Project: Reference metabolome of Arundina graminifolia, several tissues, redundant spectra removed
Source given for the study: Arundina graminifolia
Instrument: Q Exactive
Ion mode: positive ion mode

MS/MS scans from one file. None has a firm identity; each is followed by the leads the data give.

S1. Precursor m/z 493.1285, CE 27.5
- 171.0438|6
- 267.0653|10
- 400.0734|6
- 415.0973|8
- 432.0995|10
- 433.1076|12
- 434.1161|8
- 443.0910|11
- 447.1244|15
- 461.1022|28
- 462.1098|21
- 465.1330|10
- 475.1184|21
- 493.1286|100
Tentative composition C30H21O7+.
Peak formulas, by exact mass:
- 493.1286 C30H21O7+ (precursor)
- 475.1184 C30H19O6+ (loss of H2O)
- 462.1098 C29H18O6+•
- 461.1022 C29H17O6+ (loss of CH4O)
- 447.1244 C29H19O5+ (loss of CH2O2)
- 434.1161 C28H18O5+•
- 433.1076 C28H17O5+ (loss of C2H4O2)
- 432.0995 C28H16O5+•
- 415.0973 C28H15O4+ (loss of C2H6O3)
- 267.0653 C16H11O4+
- 171.0438 C11H7O2+

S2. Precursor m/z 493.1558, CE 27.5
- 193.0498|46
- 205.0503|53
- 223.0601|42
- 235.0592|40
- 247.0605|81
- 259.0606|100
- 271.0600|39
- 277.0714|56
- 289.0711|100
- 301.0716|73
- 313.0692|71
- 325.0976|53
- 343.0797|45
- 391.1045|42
C20H29O14+; most likely C20H28O14 as [M+H]+. No structure assigned.
Ranked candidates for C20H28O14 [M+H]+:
- CC(=O)c1c(O)c(C2OC(CO)C(O)C(O)C2O)c(O)c(C2OC(CO)C(O)C(O)C2O)c1O (0.49)
- not listed (0.51)
Peak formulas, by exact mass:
- 391.1045 C19H19O9+
- 271.0600 C15H11O5+
- 259.0606 C14H11O5+
- 247.0605 C13H11O5+
- 223.0601 C11H11O5+
- 205.0503 C11H9O4+
- 193.0498 C10H9O4+

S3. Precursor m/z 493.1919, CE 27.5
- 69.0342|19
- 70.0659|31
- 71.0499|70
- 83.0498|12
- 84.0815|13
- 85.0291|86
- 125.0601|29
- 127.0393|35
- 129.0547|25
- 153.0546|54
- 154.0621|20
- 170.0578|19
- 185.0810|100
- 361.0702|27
Low-mass fragments fit 153.0546 C8H9O3+, 129.0547 C6H9O3+, 127.0393 C6H7O3+, 125.0601 C7H9O2+, 85.0291 C4H5O2+, 84.0815 C5H10N+, 83.0498 C5H7O+, 69.0342 C4H5O+.

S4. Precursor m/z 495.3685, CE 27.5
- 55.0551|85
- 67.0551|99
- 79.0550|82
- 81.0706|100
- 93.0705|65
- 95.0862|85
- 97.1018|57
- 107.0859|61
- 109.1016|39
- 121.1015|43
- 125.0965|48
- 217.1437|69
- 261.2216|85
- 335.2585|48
Tentative composition C29H51O6+.
Peak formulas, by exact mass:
- 335.2585 C21H35O3+
- 261.2216 C18H29O+
- 217.1437 C11H21O4+
- 125.0965 C8H13O+
- 121.1015 C9H13+
- 109.1016 C8H13+
- 107.0859 C8H11+
- 97.1018 C7H13+
- 95.0862 C7H11+
- 93.0705 C7H9+
- 81.0706 C6H9+
- 79.0550 C6H7+
- 67.0551 C5H7+
- 55.0551 C4H7+

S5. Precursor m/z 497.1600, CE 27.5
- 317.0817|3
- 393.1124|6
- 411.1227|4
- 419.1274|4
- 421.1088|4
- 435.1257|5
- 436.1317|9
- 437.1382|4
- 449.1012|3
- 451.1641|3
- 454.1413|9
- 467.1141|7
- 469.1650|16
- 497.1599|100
Tentative composition C30H25O7+.
Peak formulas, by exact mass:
- 497.1599 C30H25O7+ (precursor)
- 469.1650 C29H25O6+ (loss of CO)
- 467.1141 C28H19O7+ (loss of C2H6)
- 454.1413 C28H22O6+•
- 437.1382 C28H21O5+ (loss of C2H4O2)
- 436.1317 C28H20O5+•
- 421.1088 C27H17O5+ (loss of C3H8O2)
- 411.1227 C26H19O5+ (loss of C4H6O2)
- 393.1124 C26H17O4+
- 317.0817 C20H13O4+

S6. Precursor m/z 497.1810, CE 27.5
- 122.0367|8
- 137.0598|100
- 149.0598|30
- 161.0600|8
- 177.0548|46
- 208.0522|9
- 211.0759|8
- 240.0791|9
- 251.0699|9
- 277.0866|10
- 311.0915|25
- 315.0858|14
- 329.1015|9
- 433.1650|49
C27H29O9+; most likely C27H28O9 as [M+H]+. No structure assigned.
Peak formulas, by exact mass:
- 433.1650 C26H25O6+ (loss of CH2O2 + H2O)
- 311.0915 C18H15O5+
- 277.0866 C18H13O3+
- 251.0699 C16H11O3+
- 211.0759 C14H11O2+
- 177.0548 C10H9O3+
- 161.0600 C10H9O2+
- 149.0598 C9H9O2+
- 137.0598 C8H9O2+

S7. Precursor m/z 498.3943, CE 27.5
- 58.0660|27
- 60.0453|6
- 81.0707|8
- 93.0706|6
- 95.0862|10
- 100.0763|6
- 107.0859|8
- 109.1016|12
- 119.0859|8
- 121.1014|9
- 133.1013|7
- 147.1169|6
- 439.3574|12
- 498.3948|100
C32H52NO3+; most likely C32H51NO3 as [M+H]+. No structure assigned.
Peak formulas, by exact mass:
- 498.3948 C32H52NO3+ (precursor)
- 439.3574 C30H47O2+ (loss of C2H5NO)
- 147.1169 C11H15+
- 133.1013 C10H13+
- 121.1014 C9H13+
- 119.0859 C9H11+
- 109.1016 C8H13+
- 107.0859 C8H11+
- 100.0763 C5H10NO+
- 95.0862 C7H11+
- 93.0706 C7H9+
- 81.0707 C6H9+
- 60.0453 C2H6NO+
- 58.0660 C3H8N+

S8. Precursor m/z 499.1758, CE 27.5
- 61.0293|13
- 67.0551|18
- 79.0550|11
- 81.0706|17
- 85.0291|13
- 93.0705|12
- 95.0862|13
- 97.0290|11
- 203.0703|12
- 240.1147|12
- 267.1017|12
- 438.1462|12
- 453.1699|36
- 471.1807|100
Tentative composition C30H27O7+.
Peak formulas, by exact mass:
- 471.1807 C29H27O6+ (loss of CO)
- 453.1699 C29H25O5+ (loss of CH2O2)
- 438.1462 C28H22O5+•
- 267.1017 C17H15O3+
- 240.1147 C16H16O2+•
- 203.0703 C12H11O3+
- 97.0290 C5H5O2+
- 95.0862 C7H11+
- 93.0705 C7H9+
- 85.0291 C4H5O2+
- 81.0706 C6H9+
- 79.0550 C6H7+
- 67.0551 C5H7+
- 61.0293 C2H5O2+

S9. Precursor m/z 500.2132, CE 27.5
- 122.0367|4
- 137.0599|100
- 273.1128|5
Tentatively COc1cc(C(CO)C(O)c2ccc(OC3OC(CO)C(O)C(O)C3O)c(OC)c2)ccc1O or a related isomer (C23H30O11, [M+NH4]+).
Ranked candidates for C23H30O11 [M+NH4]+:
- Hovetrichoside A, COc1cc(C(CO)C(OC2OC(CO)C(O)C(O)C2O)c2ccc(O)c(OC)c2)ccc1O (0.12)
- COc1cc(C(CO)C(O)c2ccc(OC3OC(CO)C(O)C(O)C3O)c(OC)c2)ccc1O (0.11)
- not listed (0.77)
Peak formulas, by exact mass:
- 273.1128 C16H17O4+
- 137.0599 C8H9O2+

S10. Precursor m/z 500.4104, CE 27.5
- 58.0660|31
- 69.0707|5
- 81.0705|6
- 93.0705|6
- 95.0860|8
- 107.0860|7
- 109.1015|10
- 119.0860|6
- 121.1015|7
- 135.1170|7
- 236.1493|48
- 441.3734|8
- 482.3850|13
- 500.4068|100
Low-mass fragments fit 135.1170 C10H15+, 121.1015 C9H13+, 119.0860 C9H11+, 109.1015 C8H13+, 107.0860 C8H11+, 95.0860 C7H11+, 93.0705 C7H9+, 81.0705 C6H9+.

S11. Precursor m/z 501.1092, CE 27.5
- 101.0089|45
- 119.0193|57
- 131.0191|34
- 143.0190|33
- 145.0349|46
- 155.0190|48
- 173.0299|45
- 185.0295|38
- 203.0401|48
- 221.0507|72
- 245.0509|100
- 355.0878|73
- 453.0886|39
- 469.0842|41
Mass differences fit CH4O to 469.0842.

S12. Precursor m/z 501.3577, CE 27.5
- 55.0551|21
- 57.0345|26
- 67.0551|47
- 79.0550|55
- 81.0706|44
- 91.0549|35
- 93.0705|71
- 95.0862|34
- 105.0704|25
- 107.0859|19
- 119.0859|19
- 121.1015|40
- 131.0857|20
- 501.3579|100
Tentative composition C31H49O5+.
Peak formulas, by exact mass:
- 501.3579 C31H49O5+ (precursor)
- 131.0857 C10H11+
- 121.1015 C9H13+
- 119.0859 C9H11+
- 107.0859 C8H11+
- 105.0704 C8H9+
- 95.0862 C7H11+
- 93.0705 C7H9+
- 91.0549 C7H7+
- 81.0706 C6H9+
- 79.0550 C6H7+
- 67.0551 C5H7+
- 57.0345 C3H5O+
- 55.0551 C4H7+

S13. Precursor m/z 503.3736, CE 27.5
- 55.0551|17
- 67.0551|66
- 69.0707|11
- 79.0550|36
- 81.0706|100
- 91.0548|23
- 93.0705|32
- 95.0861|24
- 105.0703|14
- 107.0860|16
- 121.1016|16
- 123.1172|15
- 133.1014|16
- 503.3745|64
Tentative composition C31H51O5+.
Peak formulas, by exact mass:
- 503.3745 C31H51O5+ (precursor)
- 133.1014 C10H13+
- 123.1172 C9H15+
- 121.1016 C9H13+
- 107.0860 C8H11+
- 105.0703 C8H9+
- 95.0861 C7H11+
- 93.0705 C7H9+
- 91.0548 C7H7+
- 81.0706 C6H9+
- 79.0550 C6H7+
- 69.0707 C5H9+
- 67.0551 C5H7+
- 55.0551 C4H7+

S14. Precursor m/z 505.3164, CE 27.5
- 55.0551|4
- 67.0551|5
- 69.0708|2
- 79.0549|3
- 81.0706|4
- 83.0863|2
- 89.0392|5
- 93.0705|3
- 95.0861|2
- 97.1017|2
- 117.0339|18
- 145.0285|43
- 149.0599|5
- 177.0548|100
Tentative composition C29H45O7+.
Ranked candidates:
- COc1cc(C=CC(=O)OCCCCCCCCCCCCCCC2C(=O)OC(C)C2O)ccc1O as [M+H]+ (in silico) (0.06)
- COc1cc(C=CC(=O)OCCCCCCCCCCCCCCCC(=O)OC(CO)CO)ccc1O as [M+H-H2O]+ (0.06)
- not listed (0.88)
Peak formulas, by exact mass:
- 177.0548 C10H9O3+
- 149.0599 C9H9O2+
- 145.0285 C9H5O2+
- 117.0339 C8H5O+
- 89.0392 C7H5+
- 81.0706 C6H9+
- 67.0551 C5H7+
- 55.0551 C4H7+

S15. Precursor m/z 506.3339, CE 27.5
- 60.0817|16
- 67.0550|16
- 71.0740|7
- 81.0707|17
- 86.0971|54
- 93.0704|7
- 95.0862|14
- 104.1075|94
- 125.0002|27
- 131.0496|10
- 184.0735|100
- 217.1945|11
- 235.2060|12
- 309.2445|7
Low-mass fragments fit 104.1075 C5H14NO+, 95.0862 C7H11+, 93.0704 C7H9+, 86.0971 C5H12N+. Often a marker: 104.1075 (choline); isomers are possible.
